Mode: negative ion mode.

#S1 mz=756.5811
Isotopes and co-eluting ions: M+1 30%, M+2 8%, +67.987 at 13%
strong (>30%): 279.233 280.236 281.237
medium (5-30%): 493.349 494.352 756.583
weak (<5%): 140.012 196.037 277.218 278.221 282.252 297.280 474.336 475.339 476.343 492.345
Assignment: Ion formula probably C43H81NO7P-. What was isolated is the M+2 isotope of that ion. Retention 12.5 min. Collision energy 30.

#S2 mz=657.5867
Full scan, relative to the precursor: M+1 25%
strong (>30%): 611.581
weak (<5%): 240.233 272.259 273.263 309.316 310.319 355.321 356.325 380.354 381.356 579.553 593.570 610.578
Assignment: Ion formula C39H78NO6-; adduct and structure open. What was isolated is the M+1 isotope of that ion. Retention 12.6 min. Collision energy 30.

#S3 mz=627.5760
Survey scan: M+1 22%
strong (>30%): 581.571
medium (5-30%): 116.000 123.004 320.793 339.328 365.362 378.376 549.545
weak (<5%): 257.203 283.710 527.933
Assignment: Ion formula C38H76NO5-; adduct and structure open. What was isolated is the M+1 isotope of that ion. Retention 12.6 min. Collision energy 30.

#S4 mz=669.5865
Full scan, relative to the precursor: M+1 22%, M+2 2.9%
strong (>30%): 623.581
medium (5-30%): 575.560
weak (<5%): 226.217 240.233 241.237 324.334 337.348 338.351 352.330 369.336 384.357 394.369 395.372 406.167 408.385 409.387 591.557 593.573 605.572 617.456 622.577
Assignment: Ion formula C40H78NO6-; adduct and structure open. What was isolated is the M+1 isotope of that ion. Retention 12.7 min. Collision energy 30.

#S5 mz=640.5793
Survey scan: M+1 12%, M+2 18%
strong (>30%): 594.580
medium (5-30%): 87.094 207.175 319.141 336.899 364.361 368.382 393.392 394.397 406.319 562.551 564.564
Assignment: Reads as inorganic or metal-containing ion. Retention 12.7 min. Collision energy 30.

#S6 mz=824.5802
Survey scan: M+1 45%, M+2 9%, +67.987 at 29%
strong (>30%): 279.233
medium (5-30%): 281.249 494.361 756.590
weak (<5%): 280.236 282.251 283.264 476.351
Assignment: Probably PE O-38:2, C43H84NO7P, as [M-H+HCOONa]-. Another ion of the same compound would help confirm this. Retention 12.7 min. Collision energy 30.
Peak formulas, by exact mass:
  494.361 = C25H53NO6P-
  283.264 = C18H35O2-
  281.249 = C18H33O2-
  279.233 = C18H31O2-

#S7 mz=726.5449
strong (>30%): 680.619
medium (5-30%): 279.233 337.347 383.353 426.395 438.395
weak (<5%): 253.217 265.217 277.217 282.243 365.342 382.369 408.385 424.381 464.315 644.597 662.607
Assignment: Ion formula C41H77NO7P-; adduct and structure open. Some main peaks are unassigned, so the spectrum may be mixed. The spectrum may be mixed. Retention 12.9 min. Collision energy 30.

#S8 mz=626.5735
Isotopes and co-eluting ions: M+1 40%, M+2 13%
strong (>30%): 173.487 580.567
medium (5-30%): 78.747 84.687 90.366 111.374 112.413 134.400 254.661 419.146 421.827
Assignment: Ion formula C38H76NO5-; adduct and structure open. Some main peaks are unassigned, so the spectrum may be mixed. Retention 12.9 min. Collision energy 30.

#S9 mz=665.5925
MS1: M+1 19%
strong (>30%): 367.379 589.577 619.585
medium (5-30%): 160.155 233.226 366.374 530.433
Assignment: Ion formula probably C41H78NO5-. What was isolated is the M+1 isotope of that ion. Retention 13.0 min. Collision energy 30.

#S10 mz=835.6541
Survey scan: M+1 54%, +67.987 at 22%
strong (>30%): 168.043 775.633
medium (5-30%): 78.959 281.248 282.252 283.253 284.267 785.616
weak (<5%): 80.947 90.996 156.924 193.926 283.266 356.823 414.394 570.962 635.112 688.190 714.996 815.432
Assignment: Tentatively the lipid SM 39:0;O3 (C44H91N2O7P, [M+HCOO]-). Retention 13.0 min. Collision energy 30.
Peak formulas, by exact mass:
  785.616 = C44H86N2O7P- (CH6O2 lost)
  775.633 = C43H88N2O7P- (C2H4O2 lost)
  281.248 = C18H33O2-
  168.043 = C4H11NO4P-
  78.959 = O3P-

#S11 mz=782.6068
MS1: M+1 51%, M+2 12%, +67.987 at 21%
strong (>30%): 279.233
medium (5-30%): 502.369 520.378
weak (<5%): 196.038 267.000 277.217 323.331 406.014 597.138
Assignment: C45H85NO7P-; most likely C45H86NO7P as [M-H]-. No structure assigned. Class: Glycerophospholipids. Retention 13.0 min. Collision energy 30.
Peak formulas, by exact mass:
  520.378 = C27H55NO6P-
  502.369 = C27H53NO5P-
  279.233 = C18H31O2-

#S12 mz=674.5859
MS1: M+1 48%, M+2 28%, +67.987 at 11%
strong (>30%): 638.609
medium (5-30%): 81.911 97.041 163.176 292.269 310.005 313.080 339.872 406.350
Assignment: Ranked ion formulas (unconfirmed): C40H81ClNO4-, score 0.19. Neutral losses: HCl to 638.609. Retention 13.1 min. Collision energy 30.

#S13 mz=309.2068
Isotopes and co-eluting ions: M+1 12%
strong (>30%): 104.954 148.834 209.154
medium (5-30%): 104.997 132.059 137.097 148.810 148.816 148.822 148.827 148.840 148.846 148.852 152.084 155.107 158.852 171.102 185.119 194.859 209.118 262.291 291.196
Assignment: Ion formula C18H29O4-; adduct and structure open. Some main peaks are unassigned, so the spectrum may be mixed. Retention 13.2 min. Collision energy 30.

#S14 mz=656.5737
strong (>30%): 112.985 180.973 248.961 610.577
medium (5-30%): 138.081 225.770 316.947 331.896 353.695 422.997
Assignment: Reads as inorganic or metal-containing ion. The spectrum may be mixed. Retention 13.2 min. Collision energy 30.

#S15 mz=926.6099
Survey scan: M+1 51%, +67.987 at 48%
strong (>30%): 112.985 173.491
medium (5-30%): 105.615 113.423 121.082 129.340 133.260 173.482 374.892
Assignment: Ion formula probably C48H90NNaO12P-. Another ion of the same compound would help confirm this. Retention 13.3 min. Collision energy 30.
Peak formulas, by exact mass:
  112.985 = C2H2NaO4-

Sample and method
Organism or sample type: Helicoverpa armigera
Acquired on: Thermo Fusion Tribrid Orbitrap
Study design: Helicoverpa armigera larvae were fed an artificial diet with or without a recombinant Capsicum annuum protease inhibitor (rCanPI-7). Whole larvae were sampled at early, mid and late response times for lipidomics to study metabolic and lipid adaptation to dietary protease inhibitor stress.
Run details: time: early response (0.5-6 h); medium: artificial diet; treatment: artificial diet with rCanPI-7 protease inhibitor; method: negative mode; material: whole larvae
Data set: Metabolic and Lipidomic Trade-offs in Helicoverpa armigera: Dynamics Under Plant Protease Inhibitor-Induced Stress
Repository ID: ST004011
